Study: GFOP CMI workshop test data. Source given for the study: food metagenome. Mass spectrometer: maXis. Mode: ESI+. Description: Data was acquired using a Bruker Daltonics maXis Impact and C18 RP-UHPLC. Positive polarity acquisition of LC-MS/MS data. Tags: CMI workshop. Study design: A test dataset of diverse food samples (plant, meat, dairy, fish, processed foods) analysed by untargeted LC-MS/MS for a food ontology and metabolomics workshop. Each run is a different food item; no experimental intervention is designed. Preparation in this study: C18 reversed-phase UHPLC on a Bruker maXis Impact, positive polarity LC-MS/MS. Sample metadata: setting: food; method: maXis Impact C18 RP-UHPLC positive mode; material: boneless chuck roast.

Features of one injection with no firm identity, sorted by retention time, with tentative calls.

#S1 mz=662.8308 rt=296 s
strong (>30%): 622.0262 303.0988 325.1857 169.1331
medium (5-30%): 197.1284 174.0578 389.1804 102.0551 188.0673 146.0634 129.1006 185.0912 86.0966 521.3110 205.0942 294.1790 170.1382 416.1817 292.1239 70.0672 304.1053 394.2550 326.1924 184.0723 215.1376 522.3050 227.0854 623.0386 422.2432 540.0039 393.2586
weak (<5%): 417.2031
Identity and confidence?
By mass alone: 102.0551 C4H8NO2+, 86.0966 C5H12N+. No confident formula. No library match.

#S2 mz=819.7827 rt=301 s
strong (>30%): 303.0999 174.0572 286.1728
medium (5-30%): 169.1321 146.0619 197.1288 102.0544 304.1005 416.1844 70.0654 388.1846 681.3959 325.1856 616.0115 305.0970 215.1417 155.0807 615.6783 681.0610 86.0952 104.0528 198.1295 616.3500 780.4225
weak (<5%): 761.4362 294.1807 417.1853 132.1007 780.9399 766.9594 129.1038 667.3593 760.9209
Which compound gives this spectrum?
By mass alone: 102.0544 C4H8NO2+, 86.0952 C5H12N+, 70.0654 C4H8N+. No confident formula. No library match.

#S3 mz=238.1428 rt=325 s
strong (>30%): 178.1217 [C11H16NO+] 136.1118 [C9H14N+]
medium (5-30%): 148.0748 [C9H10NO+] 179.1253 109.0642 [C7H9O+] 238.1429 [precursor] 150.1273 [C10H16N+] 137.0971 [C9H13O+] 119.0847 [C9H11+]
weak (<5%): 149.0815 121.0875 109.0995 162.0905 135.1024 166.0854 120.0798 108.0788 107.0736
What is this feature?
C13H20NO3+; most likely C13H19NO3 as [M+H]+. No structure assigned. Estimated probability 0.85.

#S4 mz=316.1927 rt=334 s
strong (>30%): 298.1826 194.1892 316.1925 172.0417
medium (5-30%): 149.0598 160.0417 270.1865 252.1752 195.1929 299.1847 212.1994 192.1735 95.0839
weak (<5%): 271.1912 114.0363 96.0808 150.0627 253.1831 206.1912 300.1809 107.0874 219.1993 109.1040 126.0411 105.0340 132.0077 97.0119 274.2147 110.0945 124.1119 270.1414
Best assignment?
Precursor loses H2O to 298.1826, CH2O2 to 270.1865. Formula candidates: C16H30NO3S+, score 0.81. Top candidate: [M+H]+ of C16H29NO3S. If C16H30NO3S+: assigned ions: 298.1826 C16H28NO2S+, 270.1865 C15H28NOS+, 212.1994 C13H26NO+, 194.1892 C13H24N+, 192.1735 C13H22N+, 172.0417 C7H10NO2S+, 160.0417 C6H10NO2S+, 149.0598 C9H9O2+, 114.0363 C5H8NS+, 96.0808 C6H10N+. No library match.

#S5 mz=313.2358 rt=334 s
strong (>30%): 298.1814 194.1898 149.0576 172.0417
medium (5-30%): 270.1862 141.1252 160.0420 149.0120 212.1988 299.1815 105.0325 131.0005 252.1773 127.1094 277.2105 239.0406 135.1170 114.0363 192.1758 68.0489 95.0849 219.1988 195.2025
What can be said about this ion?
Tentative composition C18H33O4+. The call may need more than this one scan. Some main peaks are unassigned, so the spectrum may be mixed.

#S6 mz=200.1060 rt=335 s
strong (>30%): 109.0516 200.1053 [precursor]
medium (5-30%): 108.0436 [C6H6NO+] 106.0648 [C7H8N+] 107.0717 185.0813 110.0542
weak (<5%): 80.0496 [C5H6N+] 81.0335 165.0692 198.0907 167.0706 156.0784 184.0764
Identity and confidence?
Tentatively 3-(4-methylanilino)phenol, Cc1ccc(Nc2cccc(O)c2)cc1 or a related isomer (C13H13NO, [M+H]+). Estimated probability 0.50.

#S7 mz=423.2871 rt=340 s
strong (>30%): 240.2310 [C15H30NO+]
medium (5-30%): 241.2358 149.0111
Identity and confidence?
Likely CCCCCCCCCCCC(=O)NCCC[N+](C)(C)CC(O)CS(=O)(=O)[O-] or a close isomer (C20H42N2O5S, [M+H]+). Estimated probability 0.76.
Possible structures for C20H42N2O5S [M+H]+ (probability): CCCCCCCCCCCC(=O)NCCC[N+](C)(C)CC(O)CS(=O)(=O)[O-] (76%); none of these (24%)

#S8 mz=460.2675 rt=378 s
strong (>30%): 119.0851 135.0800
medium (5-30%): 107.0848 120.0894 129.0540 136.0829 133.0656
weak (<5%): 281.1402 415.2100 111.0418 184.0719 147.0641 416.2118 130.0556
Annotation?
No confident formula. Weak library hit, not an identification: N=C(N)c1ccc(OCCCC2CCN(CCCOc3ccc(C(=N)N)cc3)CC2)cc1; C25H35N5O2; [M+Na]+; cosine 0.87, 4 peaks.

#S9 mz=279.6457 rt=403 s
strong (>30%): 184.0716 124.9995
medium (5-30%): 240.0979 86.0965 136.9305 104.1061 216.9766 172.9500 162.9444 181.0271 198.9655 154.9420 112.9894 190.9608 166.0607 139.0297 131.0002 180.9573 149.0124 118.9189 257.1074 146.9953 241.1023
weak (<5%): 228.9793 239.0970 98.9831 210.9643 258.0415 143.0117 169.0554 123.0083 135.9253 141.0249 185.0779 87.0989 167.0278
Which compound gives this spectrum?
No confident formula. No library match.

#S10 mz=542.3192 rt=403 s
strong (>30%): 184.0726 146.9810 [C2H5NaO4P+] 337.2726 483.2466 [C23H41NaO7P+]
medium (5-30%): 542.3184 [precursor] 338.2757 484.2494 86.0969 [C5H12N+] 240.0976
weak (<5%): 359.2533 [C21H36NaO3+] 104.1070 [C5H14NO+] 124.9998 185.0747 539.3106 473.1963 212.0536 371.1778 164.9911 95.0853 337.2068 539.8045 339.2797
What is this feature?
Tentative composition C26H50NNaO7P+. Estimated probability 0.87.

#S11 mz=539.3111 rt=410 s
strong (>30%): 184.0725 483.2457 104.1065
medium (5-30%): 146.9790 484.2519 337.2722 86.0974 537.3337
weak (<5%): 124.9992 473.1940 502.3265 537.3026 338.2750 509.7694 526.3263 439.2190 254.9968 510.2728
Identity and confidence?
By mass alone: 104.1065 C5H14NO+, 86.0974 C5H12N+. No confident formula. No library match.

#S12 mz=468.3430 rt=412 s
strong (>30%): 184.0723 [C5H15NO4P+] 104.1058 [C5H14NO+] 466.3263 125.0001 [C2H6O4P+]
medium (5-30%): 468.3417 [precursor] 240.0970 181.0252 [C5H10O5P+] 86.0966 [C5H12N+] 185.0742
weak (<5%): 325.2793
What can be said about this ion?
A weak lead: LPC O-15:0, C23H50NO6P, [M+H]+. Estimated probability 0.61.

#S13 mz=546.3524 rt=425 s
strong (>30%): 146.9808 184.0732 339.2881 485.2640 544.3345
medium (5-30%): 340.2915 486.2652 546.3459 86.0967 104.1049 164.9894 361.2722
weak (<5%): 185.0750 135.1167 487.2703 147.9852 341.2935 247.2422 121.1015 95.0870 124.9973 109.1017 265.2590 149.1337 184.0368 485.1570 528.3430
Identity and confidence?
Ion formula C28H53NO7P+; adduct and structure open.

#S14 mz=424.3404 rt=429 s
strong (>30%): 424.3407 [precursor] 85.0292 [C4H5O2+]
medium (5-30%): 144.1010 [C7H14NO2+] 109.1008 [C8H13+] 133.1016 [C10H13+] 149.0084
weak (<5%): 335.1846 263.2343 [C18H31O+] 161.1347 137.0953 [C9H13O+] 81.0701 [C6H9+] 175.1473 [C13H19+] 119.0857 [C9H11+] 130.9989 245.2271 [C18H29+] 83.0835 184.0729 269.1667 95.0858 [C7H11+]
What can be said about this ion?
Probably CAR 18:2, C25H46NO4, as [M]+. Estimated probability 0.90.

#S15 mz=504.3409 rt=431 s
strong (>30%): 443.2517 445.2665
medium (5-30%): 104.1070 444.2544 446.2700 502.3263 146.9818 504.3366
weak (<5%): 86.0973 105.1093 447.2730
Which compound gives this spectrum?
Ion formula C24H52NNaO6P+; adduct and structure open. Some main peaks are unassigned, so the spectrum may be mixed.

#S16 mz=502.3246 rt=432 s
strong (>30%): 443.2523 [C21H41NaO6P+] 444.2552
medium (5-30%): 104.1061 [C5H14NO+] 445.2682 [C21H43NaO6P+] 502.3246 146.9813 [C2H5NaO4P+]
weak (<5%): 86.0975 [C5H12N+] 184.0729 446.2686 459.2432 462.3322 164.9927
Identity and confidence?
C24H50NNaO6P+; most likely C24H50NO6P as [M+Na]+. No structure assigned. Estimated probability 0.99.
